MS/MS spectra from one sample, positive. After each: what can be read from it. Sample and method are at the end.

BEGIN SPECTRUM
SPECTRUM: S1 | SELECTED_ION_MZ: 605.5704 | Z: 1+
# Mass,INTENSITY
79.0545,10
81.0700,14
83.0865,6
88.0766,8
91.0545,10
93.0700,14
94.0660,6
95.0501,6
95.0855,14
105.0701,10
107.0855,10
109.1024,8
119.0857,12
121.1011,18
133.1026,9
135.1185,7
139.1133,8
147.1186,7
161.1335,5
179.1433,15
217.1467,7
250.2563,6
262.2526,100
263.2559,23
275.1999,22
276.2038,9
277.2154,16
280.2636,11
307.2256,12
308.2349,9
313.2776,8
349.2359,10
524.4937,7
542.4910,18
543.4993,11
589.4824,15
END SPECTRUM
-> Low-mass fragments fit 121.1011 C9H13+, 119.0857 C9H11+, 107.0855 C8H11+, 105.0701 C8H9+, 95.0855 C7H11+, 95.0501 C6H7O+, 94.0660 C6H8N+, 93.0700 C7H9+, 91.0545 C7H7+, 88.0766 C4H10NO+, 81.0700 C6H9+, 79.0545 C6H7+. Retention time: 401 s.

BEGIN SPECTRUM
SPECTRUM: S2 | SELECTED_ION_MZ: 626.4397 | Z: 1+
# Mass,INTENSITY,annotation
159.0805,52,C11H11O+
160.0838,7,
163.1120,6,C11H15O+
183.0656,6,C9H11O4+
201.0910,30,C13H13O2+
216.1384,16,C14H18NO+
217.1255,5,
218.1539,5,C14H20NO+
219.1018,62,C13H15O3+
219.1743,24,C15H23O+
220.1053,11,
234.1487,14,C14H20NO2+
244.1333,24,C15H18NO2+
248.1279,6,C14H18NO3+
259.1693,6,C17H23O2+
260.1729,6,
262.1436,22,C15H20NO3+
266.1384,94,C14H20NO4+
267.1417,9,
272.1282,7,C16H18NO3+
275.1640,31,C17H23O3+
276.1674,6,
280.1540,11,C15H22NO4+
284.1487,17,C14H22NO5+
290.1384,20,C16H20NO4+
308.1485,100,C16H22NO5+
309.1525,12,
326.1600,9,C16H24NO6+
331.2267,14,C21H31O3+
364.2121,18,C20H30NO5+
385.1648,23,C22H25O6+
386.1685,7,
396.2740,15,C22H38NO5+
447.3482,8,C28H47O4+
456.2953,8,
568.4203,14,
END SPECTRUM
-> Ion formula probably C38H60NO6+. A better scan would help confirm this. (p = 0.76). Retention time: 350 s.

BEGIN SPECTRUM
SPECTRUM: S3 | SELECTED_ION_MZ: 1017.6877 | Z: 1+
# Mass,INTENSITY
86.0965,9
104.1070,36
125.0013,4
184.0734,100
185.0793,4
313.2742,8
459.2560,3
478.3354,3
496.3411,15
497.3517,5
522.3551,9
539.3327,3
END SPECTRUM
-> Low-mass fragments fit 104.1070 C5H14NO+, 86.0965 C5H12N+. Commonly read as 104.1070 (choline), though other structures fit. Retention time: 310 s.

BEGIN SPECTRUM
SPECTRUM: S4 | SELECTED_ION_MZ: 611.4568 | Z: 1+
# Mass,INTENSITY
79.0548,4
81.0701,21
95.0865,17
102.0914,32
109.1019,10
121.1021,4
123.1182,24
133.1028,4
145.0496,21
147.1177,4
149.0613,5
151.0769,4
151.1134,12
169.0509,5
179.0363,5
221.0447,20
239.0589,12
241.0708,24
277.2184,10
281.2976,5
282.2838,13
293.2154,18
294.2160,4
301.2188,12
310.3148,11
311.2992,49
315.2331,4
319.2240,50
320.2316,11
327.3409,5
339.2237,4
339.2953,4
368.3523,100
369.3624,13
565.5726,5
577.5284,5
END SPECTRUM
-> Low-mass fragments fit 109.1019 C8H13+, 95.0865 C7H11+, 81.0701 C6H9+. Retention time: 388 s.

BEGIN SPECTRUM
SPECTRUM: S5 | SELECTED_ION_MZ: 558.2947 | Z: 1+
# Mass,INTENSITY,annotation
81.0704,3,
86.0966,18,C5H12N+
89.0606,3,
91.0548,3,
93.0707,2,
94.0660,7,C6H8N+
95.0861,3,
104.1070,100,C5H14NO+
105.1113,7,
107.0863,3,
110.0724,7,
156.9660,2,
165.0929,3,
177.0565,3,
262.2575,9,
355.1912,6,
491.2213,3,
499.2208,21,C23H41KO7P+ loss of C3H9N
500.2332,4,
END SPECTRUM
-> Tentatively the lipid LPC 18:2 (C26H50NO7P, [M+K]+). (p = 0.55). Retention time: 303 s.

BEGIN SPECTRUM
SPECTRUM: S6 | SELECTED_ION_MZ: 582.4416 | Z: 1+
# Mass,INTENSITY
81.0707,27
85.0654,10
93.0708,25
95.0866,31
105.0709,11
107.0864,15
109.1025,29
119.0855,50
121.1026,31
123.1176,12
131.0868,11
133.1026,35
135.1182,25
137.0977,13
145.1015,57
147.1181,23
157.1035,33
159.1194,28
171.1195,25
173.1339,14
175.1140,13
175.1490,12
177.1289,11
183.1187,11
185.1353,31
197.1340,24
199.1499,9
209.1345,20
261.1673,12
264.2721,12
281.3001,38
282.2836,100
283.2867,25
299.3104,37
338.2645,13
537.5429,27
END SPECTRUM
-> Low-mass fragments fit 145.1015 C11H13+, 123.1176 C9H15+, 119.0855 C9H11+, 107.0864 C8H11+, 105.0709 C8H9+, 93.0708 C7H9+, 85.0654 C5H9O+, 81.0707 C6H9+. Retention time: 389 s.

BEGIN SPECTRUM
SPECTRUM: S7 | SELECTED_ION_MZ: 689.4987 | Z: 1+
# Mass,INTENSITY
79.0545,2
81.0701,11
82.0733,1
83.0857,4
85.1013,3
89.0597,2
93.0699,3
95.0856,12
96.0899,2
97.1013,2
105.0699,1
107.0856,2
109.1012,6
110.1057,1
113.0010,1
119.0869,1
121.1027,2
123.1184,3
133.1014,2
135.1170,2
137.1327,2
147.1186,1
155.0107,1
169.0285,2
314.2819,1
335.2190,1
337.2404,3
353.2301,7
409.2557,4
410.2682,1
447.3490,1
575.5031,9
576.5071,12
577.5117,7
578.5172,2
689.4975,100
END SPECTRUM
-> Low-mass fragments fit 137.1327 C10H17+, 135.1170 C10H15+, 133.1014 C10H13+, 109.1012 C8H13+, 107.0856 C8H11+, 105.0699 C8H9+, 97.1013 C7H13+, 95.0856 C7H11+, 93.0699 C7H9+, 89.0597 C4H9O2+, 85.1013 C6H13+, 83.0857 C6H11+, 81.0701 C6H9+, 79.0545 C6H7+. Commonly read as 89.0597 (polyethylene glycol unit), though other structures fit. Retention time: 346 s.

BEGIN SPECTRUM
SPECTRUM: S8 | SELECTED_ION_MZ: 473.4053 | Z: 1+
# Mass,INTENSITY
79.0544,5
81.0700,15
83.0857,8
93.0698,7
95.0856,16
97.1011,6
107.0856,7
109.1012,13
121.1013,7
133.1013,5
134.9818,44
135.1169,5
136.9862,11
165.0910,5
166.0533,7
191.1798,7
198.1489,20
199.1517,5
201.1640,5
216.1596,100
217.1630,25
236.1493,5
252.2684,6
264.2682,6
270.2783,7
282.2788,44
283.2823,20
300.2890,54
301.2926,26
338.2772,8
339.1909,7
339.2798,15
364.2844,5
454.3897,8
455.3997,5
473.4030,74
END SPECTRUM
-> Low-mass fragments fit 121.1013 C9H13+, 109.1012 C8H13+, 107.0856 C8H11+, 97.1011 C7H13+, 95.0856 C7H11+, 93.0698 C7H9+, 83.0857 C6H11+, 81.0700 C6H9+. Retention time: 315 s.

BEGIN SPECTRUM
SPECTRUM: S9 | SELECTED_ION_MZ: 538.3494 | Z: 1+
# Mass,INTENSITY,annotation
86.0965,19,C5H12N+
104.1070,92,C5H14NO+
105.1114,6,
125.0016,6,
184.0733,100,C5H15NO4P+
185.0770,11,
337.2790,2,
520.3495,9,
538.3497,25,C26H53NO8P+ precursor
END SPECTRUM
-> Probably LPC 18:1;O, C26H52NO8P, as [M+H]+. (p = 0.90). Retention time: 261 s.

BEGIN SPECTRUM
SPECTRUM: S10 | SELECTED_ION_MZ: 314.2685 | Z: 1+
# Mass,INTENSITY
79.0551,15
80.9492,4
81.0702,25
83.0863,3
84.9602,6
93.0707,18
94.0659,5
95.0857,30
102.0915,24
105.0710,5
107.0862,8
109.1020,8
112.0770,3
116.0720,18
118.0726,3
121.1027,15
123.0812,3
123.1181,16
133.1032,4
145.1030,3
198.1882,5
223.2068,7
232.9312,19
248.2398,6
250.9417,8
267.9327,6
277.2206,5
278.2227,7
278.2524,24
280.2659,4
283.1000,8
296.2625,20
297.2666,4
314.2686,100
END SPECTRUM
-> The ion is C18H36NO3+. Retention time: 266 s.

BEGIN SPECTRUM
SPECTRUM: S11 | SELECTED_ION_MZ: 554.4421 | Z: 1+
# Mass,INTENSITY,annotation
79.0549,3,
81.0701,24,C6H9+
83.0863,6,C6H11+
84.0817,7,C5H10N+
89.0606,7,
93.0708,7,C7H9+
95.0855,14,C7H11+
97.1022,6,C7H13+
102.0915,29,C5H12NO+
105.0711,7,
107.0866,9,
109.1012,10,C8H13+
115.0399,6,C5H7O3+
119.0856,17,C9H11+
121.1028,8,
123.1168,25,C9H15+
133.0869,6,
133.1029,15,
135.1173,10,C10H15+
145.1028,8,
147.1185,8,
159.1192,7,
173.1348,6,
175.1505,8,
185.1349,3,
236.1319,8,
254.1433,8,
283.2626,55,C18H35O2+
284.2669,13,
285.0115,4,
325.2568,3,
340.3210,100,C21H42NO2+
341.3243,29,
351.2688,12,
355.0716,4,
554.4424,40,C32H60NO6+ precursor
END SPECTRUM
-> Ion formula probably C32H60NO6+. (p = 0.55). Retention time: 365 s.

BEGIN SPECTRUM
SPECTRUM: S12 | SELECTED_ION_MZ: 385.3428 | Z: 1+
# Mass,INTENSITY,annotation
81.0701,7,C6H9+
84.0809,100,C5H10N+
85.0843,6,
95.0865,3,
102.0921,2,
109.1025,3,
129.1035,3,
130.0866,11,C6H12NO2+
132.1019,11,C6H14NO2+
147.1150,5,
182.1175,5,C10H16NO2+
322.3091,8,C21H40NO+ loss of CH5NO2
323.3195,3,
385.3432,21,C22H45N2O3+ precursor
END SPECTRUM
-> C22H45N2O3+; most likely C22H44N2O3 as [M+H]+. No structure assigned. Likely class: Carboxylic acids and derivatives. (p = 0.96). Retention time: 307 s.
Chance of each structure for C22H44N2O3 [M+H]+: 2-amino-6-(hexadecanoylamino)hexanoic acid, CCCCCCCCCCCCCCCC(=O)NCCCCC(N)C(=O)O: 0.18 | Lys-C16:0, CCCCCCCCCCCCCCCC(=O)NC(CCCCN)C(=O)O: 0.12 | not listed: 0.70

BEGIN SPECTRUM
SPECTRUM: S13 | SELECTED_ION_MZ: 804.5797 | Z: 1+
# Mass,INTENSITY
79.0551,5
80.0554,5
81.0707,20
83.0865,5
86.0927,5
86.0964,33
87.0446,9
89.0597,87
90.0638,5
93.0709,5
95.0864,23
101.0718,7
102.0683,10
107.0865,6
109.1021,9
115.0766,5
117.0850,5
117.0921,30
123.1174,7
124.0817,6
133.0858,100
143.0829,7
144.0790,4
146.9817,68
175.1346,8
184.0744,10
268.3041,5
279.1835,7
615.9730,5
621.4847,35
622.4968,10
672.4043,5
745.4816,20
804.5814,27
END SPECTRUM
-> Low-mass fragments fit 123.1174 C9H15+, 109.1021 C8H13+, 101.0718 C4H9N2O+, 95.0864 C7H11+, 93.0709 C7H9+, 89.0597 C4H9O2+, 87.0446 C4H7O2+, 86.0964 C5H12N+, 83.0865 C6H11+, 81.0707 C6H9+. Commonly read as 89.0597 (polyethylene glycol unit), though other structures fit. Retention time: 356 s.

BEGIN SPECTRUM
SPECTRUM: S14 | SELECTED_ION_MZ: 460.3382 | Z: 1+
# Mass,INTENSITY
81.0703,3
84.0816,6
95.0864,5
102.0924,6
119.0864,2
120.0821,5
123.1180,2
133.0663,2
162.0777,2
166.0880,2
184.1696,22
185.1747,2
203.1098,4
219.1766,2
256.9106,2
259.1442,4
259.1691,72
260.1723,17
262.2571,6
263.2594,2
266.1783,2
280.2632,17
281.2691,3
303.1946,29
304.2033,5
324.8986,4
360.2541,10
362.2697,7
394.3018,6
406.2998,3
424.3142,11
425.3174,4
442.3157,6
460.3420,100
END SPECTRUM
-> Low-mass fragments fit 95.0864 C7H11+, 84.0816 C5H10N+. Retention time: 273 s.

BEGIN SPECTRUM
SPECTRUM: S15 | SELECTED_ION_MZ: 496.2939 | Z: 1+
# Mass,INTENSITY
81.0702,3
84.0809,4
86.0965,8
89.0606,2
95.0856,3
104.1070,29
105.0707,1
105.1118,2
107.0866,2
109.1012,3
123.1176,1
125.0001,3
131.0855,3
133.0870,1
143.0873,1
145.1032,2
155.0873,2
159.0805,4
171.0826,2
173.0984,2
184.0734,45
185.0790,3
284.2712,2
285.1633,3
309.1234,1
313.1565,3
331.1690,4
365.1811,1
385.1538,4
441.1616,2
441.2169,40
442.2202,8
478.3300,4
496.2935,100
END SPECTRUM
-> Low-mass fragments fit 131.0855 C10H11+, 109.1012 C8H13+, 104.1070 C5H14NO+, 95.0856 C7H11+, 89.0606 C4H9O2+, 86.0965 C5H12N+, 84.0809 C5H10N+, 81.0702 C6H9+. Commonly read as 104.1070 (choline), though other structures fit. Retention time: 346 s.

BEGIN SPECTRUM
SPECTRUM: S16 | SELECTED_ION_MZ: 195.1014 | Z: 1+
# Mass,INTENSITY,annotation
79.0544,7,C6H7+
81.0337,5,C5H5O+
81.0700,20,C6H9+
83.0494,4,
91.0541,6,C7H7+
93.0700,15,C7H9+
95.0492,87,C6H7O+
95.0856,9,C7H11+
96.0526,6,
97.0649,3,
107.0493,4,C7H7O+ loss of C4H8O2
107.0857,7,C8H11+ loss of C3H4O3
113.9637,20,
117.0699,5,C9H9+ loss of C2H6O3
121.0285,9,C7H5O2+ loss of C4H10O
121.1012,4,C9H13+ loss of C2H2O3
123.0805,11,C8H11O+ loss of C3H4O2
131.0856,3,
131.9743,10,
133.1012,5,C10H13+ loss of CH2O3
135.0441,46,C8H7O2+ loss of C3H8O
135.1168,7,
136.0474,9,
139.0392,3,
140.0708,7,
149.0598,25,C9H9O2+ loss of C2H6O
149.1325,7,
150.0548,34,
159.1171,5,
167.0703,100,C9H11O3+ loss of C2H4
168.0739,13,
177.0542,3,
177.1270,3,
178.0499,48,
179.0535,3,
195.1016,5,C11H15O3+ precursor
END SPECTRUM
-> C11H15O3+; most likely C11H14O3 as [M+H]+. No structure assigned. (p = 0.90). Retention time: 293 s.
Chance of each structure for C11H14O3 [M+H]+: Butyl paraben, CCCCOC(=O)c1ccc(O)cc1: 0.07 | Ethyl 4-ethoxybenzoate, CCOC(=O)c1ccc(OCC)cc1: 0.04 | not listed: 0.89

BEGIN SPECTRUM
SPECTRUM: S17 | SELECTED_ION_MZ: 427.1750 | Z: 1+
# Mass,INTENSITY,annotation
81.0342,4,C5H5O+
81.0705,5,C6H9+
91.0550,6,C7H7+
97.0292,4,
99.0449,5,C5H7O2+
105.0710,6,
107.0492,58,C7H7O+
121.0648,39,C8H9O+
123.1175,4,
129.0704,24,C10H9+
131.0492,100,C9H7O+
132.0536,7,
133.0661,17,
145.0666,5,
146.0744,4,
147.0817,6,
151.0759,26,C9H11O2+
157.0650,22,C11H9O+
171.0808,32,C12H11O+
172.0892,14,C12H12O+•
175.0777,5,
177.0932,13,
187.0776,6,
201.0910,41,C13H13O2+
217.0890,4,
224.9426,4,
232.9315,12,
237.1309,5,
250.1019,4,
250.9431,6,
263.1096,4,
264.1180,12,
265.1213,25,C18H17O2+
280.1126,4,
295.1317,33,C19H19O3+
296.1387,4,
END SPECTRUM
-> Ion formula probably C24H27O7+. (p = 0.77). Retention time: 253 s.

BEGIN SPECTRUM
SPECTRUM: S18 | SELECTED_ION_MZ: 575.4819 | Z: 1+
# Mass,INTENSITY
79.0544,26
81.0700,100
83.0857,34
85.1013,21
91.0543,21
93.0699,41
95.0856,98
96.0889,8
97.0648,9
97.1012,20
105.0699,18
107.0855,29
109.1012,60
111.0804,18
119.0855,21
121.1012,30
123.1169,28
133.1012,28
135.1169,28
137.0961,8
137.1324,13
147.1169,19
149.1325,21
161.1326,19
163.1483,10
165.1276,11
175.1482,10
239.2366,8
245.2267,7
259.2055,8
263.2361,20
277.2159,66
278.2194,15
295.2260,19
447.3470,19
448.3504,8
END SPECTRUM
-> Candidate ion formulas, none certain: C40H63O2+ (96% of fragment height). If C40H63O2+: assigned ions: 277.2159 C18H29O2+, 263.2361 C18H31O+, 259.2055 C18H27O+, 245.2267 C18H29+, 239.2366 C16H31O+, 175.1482 C13H19+, 165.1276 C11H17O+, 163.1483 C12H19+, 161.1326 C12H17+, 149.1325 C11H17+, 147.1169 C11H15+, 137.1324 C10H17+, 137.0961 C9H13O+, 135.1169 C10H15+, 133.1012 C10H13+, 123.1169 C9H15+, 121.1012 C9H13+, 119.0855 C9H11+, 111.0804 C7H11O+, 109.1012 C8H13+, 107.0855 C8H11+, 105.0699 C8H9+, 97.1012 C7H13+, 97.0648 C6H9O+, 95.0856 C7H11+, 93.0699 C7H9+, 91.0543 C7H7+, 85.1013 C6H13+, 83.0857 C6H11+, 81.0700 C6H9+, 79.0544 C6H7+. Retention time: 356 s.

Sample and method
Species: Zea mays with Bacillus subtilis
Mass spectrometer: Q-Exactive
Study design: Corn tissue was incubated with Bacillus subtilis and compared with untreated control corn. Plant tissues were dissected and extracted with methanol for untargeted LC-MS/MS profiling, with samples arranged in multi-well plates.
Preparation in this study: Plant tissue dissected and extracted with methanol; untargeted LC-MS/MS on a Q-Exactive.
Treatment: Bacillus subtilis inoculation
Material: corn plant tissue
Extract: methanol
Project: Corn-Bacillus Interaction V
MassIVE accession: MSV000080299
